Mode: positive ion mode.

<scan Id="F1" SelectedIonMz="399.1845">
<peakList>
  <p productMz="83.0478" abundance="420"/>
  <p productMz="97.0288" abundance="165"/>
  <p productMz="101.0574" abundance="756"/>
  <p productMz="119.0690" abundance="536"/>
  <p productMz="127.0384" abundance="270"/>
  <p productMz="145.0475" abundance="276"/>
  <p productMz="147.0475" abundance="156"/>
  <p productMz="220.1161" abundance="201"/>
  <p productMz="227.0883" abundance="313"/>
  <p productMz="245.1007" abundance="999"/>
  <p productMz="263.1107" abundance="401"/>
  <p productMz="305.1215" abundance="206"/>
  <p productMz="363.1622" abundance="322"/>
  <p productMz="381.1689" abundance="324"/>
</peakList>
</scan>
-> Precursor loses 2 H2O to 363.1622. Small ions: 119.0690 C5H11O3+. RT 74 s.

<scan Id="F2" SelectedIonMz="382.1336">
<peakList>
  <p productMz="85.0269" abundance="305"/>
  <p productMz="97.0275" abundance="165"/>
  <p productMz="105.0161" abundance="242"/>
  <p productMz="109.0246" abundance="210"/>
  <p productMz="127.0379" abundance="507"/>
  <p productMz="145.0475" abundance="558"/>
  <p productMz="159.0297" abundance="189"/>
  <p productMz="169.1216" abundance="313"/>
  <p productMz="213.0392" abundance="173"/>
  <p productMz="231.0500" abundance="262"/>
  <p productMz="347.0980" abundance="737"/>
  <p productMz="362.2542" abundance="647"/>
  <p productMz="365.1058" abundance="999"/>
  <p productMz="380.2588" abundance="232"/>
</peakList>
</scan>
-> Precursor loses NH3 to 365.1058, H2O + NH3 to 347.0980. RT 81 s.

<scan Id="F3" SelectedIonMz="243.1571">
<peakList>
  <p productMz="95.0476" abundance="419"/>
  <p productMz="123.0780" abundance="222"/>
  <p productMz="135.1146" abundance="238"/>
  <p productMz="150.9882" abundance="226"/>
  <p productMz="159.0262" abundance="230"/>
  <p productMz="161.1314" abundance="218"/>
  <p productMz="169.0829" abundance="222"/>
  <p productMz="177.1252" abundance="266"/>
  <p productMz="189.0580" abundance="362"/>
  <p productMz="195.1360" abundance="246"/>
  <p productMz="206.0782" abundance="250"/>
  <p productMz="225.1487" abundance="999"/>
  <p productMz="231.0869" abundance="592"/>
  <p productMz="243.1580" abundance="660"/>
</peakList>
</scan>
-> Ion formula probably C13H23O4+. The call may need more than this one scan. Some main peaks are unassigned, so the spectrum may be mixed. RT 84 s.

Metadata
Species: Citrus sinensis
Acquired on: maXis 4G
Preparation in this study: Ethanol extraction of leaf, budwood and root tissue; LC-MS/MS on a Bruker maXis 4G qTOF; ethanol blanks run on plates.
Sample: setting: orchard grove; genotype: rootstock Cleopatra Mandarin; disease rating: 3; extract: ethanol; material: Leaf; strain: Temple scion
Study: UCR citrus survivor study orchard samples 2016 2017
